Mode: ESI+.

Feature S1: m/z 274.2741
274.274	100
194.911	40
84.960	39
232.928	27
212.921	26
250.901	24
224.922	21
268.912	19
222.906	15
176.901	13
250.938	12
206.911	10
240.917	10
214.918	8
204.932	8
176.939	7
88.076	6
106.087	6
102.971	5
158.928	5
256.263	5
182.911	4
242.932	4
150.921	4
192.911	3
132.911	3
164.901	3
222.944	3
Ion C16H36NO2+, likely [M+NH4]+ of C16H32O2; structure open. Much of the strong signal is not assigned to this ion. Retention time: 13.1 min.

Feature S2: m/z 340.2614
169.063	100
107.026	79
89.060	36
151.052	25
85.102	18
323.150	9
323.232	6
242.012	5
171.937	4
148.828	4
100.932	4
Fragments with one fitting formula: 89.060 C4H9O2+, 85.102 C6H13+. Often a marker: 89.060 (polyethylene glycol unit); isomers are possible. Retention time: 11.2 min.

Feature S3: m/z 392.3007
115.076	100 C6H11O2+
89.060	33 C4H9O2+
159.066	23 C7H11O4+
115.039	22 C5H7O3+
97.065	17 C6H9O+
107.071	14 C4H11O3+
87.045	13 C4H7O2+
149.024	12
95.086	9 C7H11+
85.102	9 C6H13+
261.243	9 C15H33O3+ loss of C5H9NO3
133.086	8 C6H13O3+
99.045	8 C5H7O2+
109.102	6 C8H13+
81.071	6 C6H9+
107.086	6 C8H11+
131.071	6 C6H11O3+
97.102	6 C7H13+
203.129	5 C10H19O4+ loss of C10H23NO2
121.102	5 C9H13+
83.086	5 C6H11+
150.027	4
93.071	4
147.117	4
125.059	4
135.080	3
291.743	3
161.134	3
Ion formula probably C20H42NO6+. Retention time: 11.1 min.

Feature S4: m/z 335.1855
317.212	100
243.139	79 C16H19O2+ loss of C3H8O3
303.159	78 C18H23O4+ loss of CH4O
275.165	77 C17H23O3+ loss of C2H4O2
215.143	76 C15H19O+ loss of C4H8O4
257.154	71 C17H21O2+ loss of C2H6O3
335.185	68 C19H27O5+ precursor
107.086	68 C8H11+
133.102	64 C10H13+
119.086	62 C9H11+
159.117	58 C12H15+ loss of C7H12O5
197.133	56 C15H17+ loss of C4H10O5
95.086	55 C7H11+
261.148	54
173.133	53 C13H17+ loss of C6H10O5
109.102	52 C8H13+
187.112	50 C13H15O+ loss of C6H12O4
81.071	49 C6H9+
275.128	48 C16H19O4+ loss of C3H8O
201.128	47 C14H17O+ loss of C5H10O4
215.107	47 C14H15O2+ loss of C5H12O3
171.117	47 C13H15+ loss of C6H12O5
145.101	46 C11H13+ loss of C8H14O5
161.096	46 C11H13O+ loss of C8H14O4
317.175	45 C19H25O4+ loss of H2O
157.101	44 C12H13+ loss of C7H14O5
121.102	44 C9H13+
285.149	43 C18H21O3+ loss of CH6O2
The ion is C19H27O5+. Retention time: 9.8 min.

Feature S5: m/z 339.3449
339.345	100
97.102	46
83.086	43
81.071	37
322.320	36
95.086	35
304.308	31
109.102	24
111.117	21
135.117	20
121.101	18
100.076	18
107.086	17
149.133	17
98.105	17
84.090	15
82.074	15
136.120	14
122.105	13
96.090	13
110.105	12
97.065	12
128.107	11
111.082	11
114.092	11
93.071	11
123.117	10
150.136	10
A weak lead: FA 22:1 amide, C22H43NO, [M+H]+. The selected precursor is its M+1 isotope peak. Retention time: 12.2 min.

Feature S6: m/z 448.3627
215.128	100 C11H19O4+
245.138	37
111.045	18 C6H7O2+
111.081	12 C7H11O+
83.086	10 C6H11+
89.060	10
139.076	8 C8H11O2+
201.114	7 C10H17O4+
81.071	6 C6H9+
157.087	6 C8H13O3+
171.102	6 C9H15O3+
189.112	6 C9H17O4+
143.107	6 C8H15O2+
107.087	6 C8H11+
183.101	5 C10H15O3+
127.076	5 C7H11O2+
152.000	5
97.102	5 C7H13+
79.924	4
Ion formula probably C24H50NO6+. Retention time: 11.4 min.

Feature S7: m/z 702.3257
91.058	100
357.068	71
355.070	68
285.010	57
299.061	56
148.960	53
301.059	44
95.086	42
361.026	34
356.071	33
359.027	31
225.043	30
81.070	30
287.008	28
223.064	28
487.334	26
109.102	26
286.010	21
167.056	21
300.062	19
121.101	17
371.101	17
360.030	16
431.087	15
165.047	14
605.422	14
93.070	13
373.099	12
Fragments with one fitting formula: 121.101 C9H13+, 109.102 C8H13+, 95.086 C7H11+, 93.070 C7H9+, 81.070 C6H9+. Retention time: 12.2 min.

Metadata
Source given for the study: environmental samples
Instrument: Q Exactive
Preparation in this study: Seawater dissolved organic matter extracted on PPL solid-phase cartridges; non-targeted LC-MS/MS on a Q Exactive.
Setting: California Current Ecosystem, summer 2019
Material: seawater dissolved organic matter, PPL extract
Extract: PPL solid-phase extraction
Data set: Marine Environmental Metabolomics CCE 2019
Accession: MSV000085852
